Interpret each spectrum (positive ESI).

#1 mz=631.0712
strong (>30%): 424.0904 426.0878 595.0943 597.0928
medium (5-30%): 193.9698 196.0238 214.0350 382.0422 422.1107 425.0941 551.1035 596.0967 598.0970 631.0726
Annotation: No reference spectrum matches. No formula scored well. Losses from the precursor: HCl to 595.0943, HPO3 to 551.1035. Observed at 57 s.

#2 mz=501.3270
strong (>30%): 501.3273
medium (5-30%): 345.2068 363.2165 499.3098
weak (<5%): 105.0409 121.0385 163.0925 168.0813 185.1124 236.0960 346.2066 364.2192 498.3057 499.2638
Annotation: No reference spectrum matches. No formula scored well. Small ions: 168.0813 C12H10N+. Observed at 69 s.

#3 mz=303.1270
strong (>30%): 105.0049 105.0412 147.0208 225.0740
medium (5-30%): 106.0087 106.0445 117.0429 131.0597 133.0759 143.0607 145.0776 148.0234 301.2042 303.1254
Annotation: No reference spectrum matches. No formula scored well. Small ions: 143.0607 C9H7N2+, 133.0759 C8H9N2+. Observed at 96 s.

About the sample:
Organism: Moorena bouillonii
Instrument: impact HD
Latitude and longitude as deposited: 13.44 N, 144.64 E
Extract: dichloromethane-methanol (2:1)
Shrimp association: shrimp
Setting: Guam
Material: cyanobacterial biomass
Data set: Moorena bouillonii extracts
Repository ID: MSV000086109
